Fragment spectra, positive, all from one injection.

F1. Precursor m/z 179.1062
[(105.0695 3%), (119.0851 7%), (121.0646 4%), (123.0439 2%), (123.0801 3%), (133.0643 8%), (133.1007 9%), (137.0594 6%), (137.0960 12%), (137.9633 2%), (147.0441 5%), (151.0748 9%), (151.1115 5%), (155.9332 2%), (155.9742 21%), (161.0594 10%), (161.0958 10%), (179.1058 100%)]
Composition C11H15O2+; not identified further. It comes off at 0.7 min.
Fragment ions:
- 179.1058 C11H15O2+ (precursor)
- 161.0958 C11H13O+
- 151.1115 C10H15O+
- 151.0748 C9H11O2+
- 137.0960 C9H13O+
- 137.0594 C8H9O2+
- 133.1007 C10H13+
- 133.0643 C9H9O+
- 123.0801 C8H11O+
- 123.0439 C7H7O2+
- 121.0646 C8H9O+
- 119.0851 C9H11+
- 105.0695 C8H9+

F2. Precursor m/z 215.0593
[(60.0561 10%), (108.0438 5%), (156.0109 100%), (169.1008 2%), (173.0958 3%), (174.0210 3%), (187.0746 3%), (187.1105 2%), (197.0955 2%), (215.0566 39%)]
Likely sulfaguanidine, N=C(N)NS(=O)(=O)c1ccc(N)cc1 (C7H10N4O2S, [M+H]+). Likely class: Benzene and substituted derivatives. It comes off at 0.9 min.
Candidates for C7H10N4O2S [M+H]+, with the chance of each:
- sulfaguanidine, N=C(N)NS(=O)(=O)c1ccc(N)cc1 86%
- none of these 14%
Fragment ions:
- 215.0566 C7H11N4O2S+ (precursor)
- 156.0109 C6H6NO2S+ (*S(=O)(=O)c1ccc(N)cc1)
- 108.0438 C6H6NO+

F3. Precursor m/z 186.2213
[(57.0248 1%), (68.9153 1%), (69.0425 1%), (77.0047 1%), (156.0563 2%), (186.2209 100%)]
Best ion formula, uncertain: C12H28N+. It comes off at 3.3 min.

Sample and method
Mass spectrometer: LTQ Orbitrap Elite
Study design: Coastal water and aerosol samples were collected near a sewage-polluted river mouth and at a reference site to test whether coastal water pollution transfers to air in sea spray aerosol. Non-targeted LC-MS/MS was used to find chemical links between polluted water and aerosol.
Run type: pooled QC
Title: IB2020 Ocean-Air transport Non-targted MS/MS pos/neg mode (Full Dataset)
